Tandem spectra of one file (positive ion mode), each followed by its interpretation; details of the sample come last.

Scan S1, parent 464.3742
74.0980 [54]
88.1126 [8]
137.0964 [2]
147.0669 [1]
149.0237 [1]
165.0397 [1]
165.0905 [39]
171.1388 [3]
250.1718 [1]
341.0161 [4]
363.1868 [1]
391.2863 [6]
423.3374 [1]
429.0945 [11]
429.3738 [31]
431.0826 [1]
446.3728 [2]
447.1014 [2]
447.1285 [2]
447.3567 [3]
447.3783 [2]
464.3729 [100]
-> Tentative composition C28H50NO4+. A better scan would help confirm this. Eluted at 3.5 min.

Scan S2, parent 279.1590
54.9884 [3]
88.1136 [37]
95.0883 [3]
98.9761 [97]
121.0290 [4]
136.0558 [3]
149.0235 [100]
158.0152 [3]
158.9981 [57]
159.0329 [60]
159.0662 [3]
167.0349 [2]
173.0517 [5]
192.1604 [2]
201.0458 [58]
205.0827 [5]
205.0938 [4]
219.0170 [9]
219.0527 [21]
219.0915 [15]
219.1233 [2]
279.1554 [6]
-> Likely calcium adduct ion: CaC10H27N2O4+. Confidence 0.73. Eluted at 3.7 min.

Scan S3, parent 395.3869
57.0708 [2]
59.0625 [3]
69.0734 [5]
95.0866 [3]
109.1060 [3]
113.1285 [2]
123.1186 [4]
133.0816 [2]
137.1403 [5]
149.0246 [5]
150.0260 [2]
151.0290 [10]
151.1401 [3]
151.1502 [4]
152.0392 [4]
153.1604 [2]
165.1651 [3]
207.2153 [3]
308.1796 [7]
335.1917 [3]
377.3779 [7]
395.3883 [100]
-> Ion formula C26H51O2+; adduct and structure open. A better scan would help confirm this. Eluted at 3.7 min.

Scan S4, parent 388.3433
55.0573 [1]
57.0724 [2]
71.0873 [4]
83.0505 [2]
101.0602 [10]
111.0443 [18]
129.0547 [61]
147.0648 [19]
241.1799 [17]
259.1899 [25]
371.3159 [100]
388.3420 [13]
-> [M+NH4]+ of C22H42O4, probably Di(2-ethylhexyl) adipate, CCCCC(CC)COC(=O)CCCCC(=O)OCC(CC)CCCC. Confidence 0.85. Eluted at 3.4 min.
Structure candidates for C22H42O4 [M+NH4]+, most likely first: Di(2-ethylhexyl) adipate, CCCCC(CC)COC(=O)CCCCC(=O)OCC(CC)CCCC, p=0.85; Dioctyl adipate, CCCCCCCCOC(=O)CCCCC(=O)OCCCCCCCC, p=0.07; not listed, p=0.08
Peaks: 101.0602 C5H9O2+; 111.0443 C6H7O2+; 129.0547 C6H9O3+; 147.0648 C6H11O4+; 259.1899 C14H27O4+ from *OC(=O)CCCCC(=O)OCC(CC)CCCC; 371.3159 C22H43O4+ (NH3 lost); 388.3420 precursor

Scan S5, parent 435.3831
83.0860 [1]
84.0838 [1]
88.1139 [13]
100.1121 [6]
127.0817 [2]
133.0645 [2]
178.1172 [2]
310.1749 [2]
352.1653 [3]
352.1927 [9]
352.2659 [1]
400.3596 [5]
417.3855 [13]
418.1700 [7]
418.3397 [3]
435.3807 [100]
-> By mass alone: 100.1121 C6H14N+, 83.0860 C6H11+. Formula: undetermined. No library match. Eluted at 3.7 min.

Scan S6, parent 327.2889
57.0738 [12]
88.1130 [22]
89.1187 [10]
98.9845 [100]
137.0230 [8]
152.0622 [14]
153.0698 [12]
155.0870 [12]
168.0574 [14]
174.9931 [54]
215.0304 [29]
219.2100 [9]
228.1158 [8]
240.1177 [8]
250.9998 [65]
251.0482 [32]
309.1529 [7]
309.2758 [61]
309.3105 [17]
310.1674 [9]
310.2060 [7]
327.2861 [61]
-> By mass alone: 88.1130 C5H14N+. Formula: undetermined. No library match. Eluted at 3.7 min.

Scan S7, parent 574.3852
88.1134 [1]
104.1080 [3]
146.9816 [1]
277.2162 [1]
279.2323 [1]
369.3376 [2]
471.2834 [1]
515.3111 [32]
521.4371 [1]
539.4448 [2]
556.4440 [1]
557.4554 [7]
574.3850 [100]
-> Likely formula C28H58NO7P ([M+Na]+, ion C28H58NNaO7P+). Class: Glycerophospholipids. Confidence 0.85. Eluted at 3.2 min.
Peaks: 104.1080 C5H14NO+; 369.3376 C23H45O3+; 515.3111 C25H49NaO7P+ (C3H9N lost); 574.3850 precursor

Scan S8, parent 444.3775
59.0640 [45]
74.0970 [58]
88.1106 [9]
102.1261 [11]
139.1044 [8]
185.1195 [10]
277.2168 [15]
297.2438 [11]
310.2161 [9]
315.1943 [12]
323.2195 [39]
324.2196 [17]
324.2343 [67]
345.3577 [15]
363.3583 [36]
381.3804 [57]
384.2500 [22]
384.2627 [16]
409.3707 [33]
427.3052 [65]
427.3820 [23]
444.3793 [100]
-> By mass alone: 74.0970 C4H12N+. Formula: undetermined. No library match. Eluted at 3.3 min.

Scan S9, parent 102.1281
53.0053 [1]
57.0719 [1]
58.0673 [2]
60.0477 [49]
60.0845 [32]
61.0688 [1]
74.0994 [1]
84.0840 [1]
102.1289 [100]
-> Tentative composition C6H16N+. Eluted at 3.5 min.

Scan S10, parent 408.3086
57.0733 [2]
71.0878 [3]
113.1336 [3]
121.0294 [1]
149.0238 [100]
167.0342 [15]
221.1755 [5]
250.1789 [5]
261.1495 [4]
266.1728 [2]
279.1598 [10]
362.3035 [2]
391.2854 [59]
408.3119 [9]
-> Likely formula C24H38O4 ([M+NH4]+, ion C24H42NO4+). Confidence 0.87. Eluted at 3.3 min.
Structure candidates for C24H38O4 [M+NH4]+, most likely first: Bis(2-ethylhexyl) terephthalate, CCCCC(CC)COC(=O)c1ccc(C(=O)OCC(CC)CCCC)cc1, p=0.30; bis(2-ethylhexyl) benzene-1,3-dicarboxylate, CCCCC(CC)COC(=O)c1cccc(C(=O)OCC(CC)CCCC)c1, p=0.09; dioctyl benzene-1,4-dicarboxylate, CCCCCCCCOC(=O)c1ccc(C(=O)OCCCCCCCC)cc1, p=0.06; bis(6-methylheptyl) benzene-1,3-dicarboxylate, CC(C)CCCCCOC(=O)c1cccc(C(=O)OCCCCCC(C)C)c1, p=0.04; dioctyl benzene-1,3-dicarboxylate, CCCCCCCCOC(=O)c1cccc(C(=O)OCCCCCCCC)c1, p=0.04; not listed, p=0.47
Peaks: 149.0238 C8H5O3+; 167.0342 C8H7O4+; 221.1755 C11H25O4+; 250.1789 C15H24NO2+; 279.1598 C16H23O4+; 391.2854 C24H39O4+ (NH3 lost); 408.3119 precursor

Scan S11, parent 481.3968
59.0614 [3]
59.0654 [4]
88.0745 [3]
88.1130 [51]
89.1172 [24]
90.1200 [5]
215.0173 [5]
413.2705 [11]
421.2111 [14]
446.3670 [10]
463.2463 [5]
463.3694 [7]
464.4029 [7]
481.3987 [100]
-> By mass alone: 88.1130 C5H14N+, 59.0614 C2H7N2+. Formula: undetermined. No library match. Eluted at 3.4 min.

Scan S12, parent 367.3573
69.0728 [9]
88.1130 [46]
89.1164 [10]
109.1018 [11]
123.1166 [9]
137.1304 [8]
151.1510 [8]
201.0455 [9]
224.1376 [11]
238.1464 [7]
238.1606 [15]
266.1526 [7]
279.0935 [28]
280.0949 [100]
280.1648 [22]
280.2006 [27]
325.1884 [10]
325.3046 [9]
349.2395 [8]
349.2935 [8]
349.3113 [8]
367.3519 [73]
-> By mass alone: 123.1166 C9H15+, 109.1018 C8H13+, 88.1130 C5H14N+. Formula: undetermined. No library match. Eluted at 3.5 min.

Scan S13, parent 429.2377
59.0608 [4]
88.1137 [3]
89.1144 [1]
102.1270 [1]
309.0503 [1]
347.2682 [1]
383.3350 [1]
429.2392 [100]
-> Reads as siloxane background ion. A better scan would help confirm this. Confidence 0.89. Eluted at 3.4 min.

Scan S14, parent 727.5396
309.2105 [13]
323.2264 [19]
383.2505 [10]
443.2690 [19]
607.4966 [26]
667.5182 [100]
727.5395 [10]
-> Losses from the precursor: C2H4O2 to 667.5182. Formula candidates: C38H81O8P2+ 0.17; C40H76N2O7P+ 0.13. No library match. Eluted at 3.2 min.

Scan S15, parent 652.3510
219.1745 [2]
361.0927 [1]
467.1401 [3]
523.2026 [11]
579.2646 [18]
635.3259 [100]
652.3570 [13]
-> Tentative composition C34H56NO7P2+. Confidence 0.57. Eluted at 3.7 min.
Peaks: 523.2026 C26H37O7P2+; 579.2646 C30H45O7P2+ (C4H11N lost); 635.3259 C34H53O7P2+ (NH3 lost); 652.3570 precursor

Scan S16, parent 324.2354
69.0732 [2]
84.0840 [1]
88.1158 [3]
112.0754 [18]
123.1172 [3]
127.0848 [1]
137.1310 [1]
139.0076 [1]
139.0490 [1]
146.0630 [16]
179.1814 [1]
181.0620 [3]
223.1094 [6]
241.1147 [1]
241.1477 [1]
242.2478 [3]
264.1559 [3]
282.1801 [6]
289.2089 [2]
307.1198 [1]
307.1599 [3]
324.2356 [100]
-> Tentative composition C19H34NOS+. Confidence 0.59. Eluted at 3.5 min.
Peaks: 112.0754 C6H10NO+; 123.1172 C9H15+; 146.0630 C6H12NOS+; 242.2478 C15H32NO+ (C4H2S lost); 264.1559 C16H24OS+•; 324.2356 precursor

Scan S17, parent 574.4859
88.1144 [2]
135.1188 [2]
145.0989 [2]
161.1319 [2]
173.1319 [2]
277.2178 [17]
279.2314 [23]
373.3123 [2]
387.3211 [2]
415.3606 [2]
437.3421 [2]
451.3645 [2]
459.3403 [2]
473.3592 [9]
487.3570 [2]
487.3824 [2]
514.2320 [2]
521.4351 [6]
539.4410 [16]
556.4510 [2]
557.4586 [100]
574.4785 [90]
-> Losses from the precursor: NH3 to 557.4586. Formula candidates: C36H64NO4+ 0.30; C33H68NO4S+ 0.15. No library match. Eluted at 3.6 min.

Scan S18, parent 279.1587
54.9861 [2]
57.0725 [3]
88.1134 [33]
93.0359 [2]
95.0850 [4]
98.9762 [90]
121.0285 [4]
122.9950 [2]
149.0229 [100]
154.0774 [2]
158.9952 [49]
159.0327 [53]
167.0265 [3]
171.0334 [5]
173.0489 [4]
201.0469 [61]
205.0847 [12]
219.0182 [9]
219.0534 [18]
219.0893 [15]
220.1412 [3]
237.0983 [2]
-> Likely calcium adduct ion: CaC10H27N2O4+. Confidence 0.73. Eluted at 3.4 min.

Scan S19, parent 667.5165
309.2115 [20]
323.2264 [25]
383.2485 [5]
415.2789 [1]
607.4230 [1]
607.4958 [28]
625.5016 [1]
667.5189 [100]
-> Losses from the precursor: C2H4O2 to 607.4958. Formula candidates: C38H72N2O5P+ 0.09. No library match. Eluted at 3.2 min.

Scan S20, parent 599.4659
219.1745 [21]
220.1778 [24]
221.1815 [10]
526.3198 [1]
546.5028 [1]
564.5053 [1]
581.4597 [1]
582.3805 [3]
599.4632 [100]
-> Tentative composition C36H64NaO5+. Another ion of the same compound would help confirm this. Eluted at 3.2 min.

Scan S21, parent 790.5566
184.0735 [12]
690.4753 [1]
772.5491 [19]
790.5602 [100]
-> Tentative composition C42H81NO10P+. Class: Glycerophospholipids. Confidence 0.90. Eluted at 3.4 min.
Peaks: 184.0735 C5H15NO4P+; 772.5491 C42H79NO9P+ (H2O lost); 790.5602 precursor

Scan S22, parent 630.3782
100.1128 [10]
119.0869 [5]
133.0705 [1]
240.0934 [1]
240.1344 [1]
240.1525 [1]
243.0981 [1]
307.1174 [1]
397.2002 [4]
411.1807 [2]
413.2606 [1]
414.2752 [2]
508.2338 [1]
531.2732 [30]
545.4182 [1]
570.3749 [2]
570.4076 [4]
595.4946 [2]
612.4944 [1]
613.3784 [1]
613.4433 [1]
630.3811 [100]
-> By mass alone: 119.0869 C9H11+, 100.1128 C6H14N+. Formula: undetermined. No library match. Eluted at 3.5 min.

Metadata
Run type: pooled QC
Method: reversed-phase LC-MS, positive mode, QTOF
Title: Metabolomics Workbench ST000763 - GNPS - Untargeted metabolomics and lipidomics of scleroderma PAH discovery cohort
